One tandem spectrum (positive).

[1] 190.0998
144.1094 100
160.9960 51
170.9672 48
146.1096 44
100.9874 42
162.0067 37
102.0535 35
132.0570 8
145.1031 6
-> Losses from the precursor: CO2 to 146.1096. No formula scored well. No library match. Observed at 2.0 min.

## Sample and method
Source: Homo sapiens
Mass spectrometer: maXis
This injection: clinical group: healthy; method: C18 reverse phase, ESI positive, maXis; extract: ethanol-water 1:1; material: facial skin swab
Study: Shiseido skin samples
MassIVE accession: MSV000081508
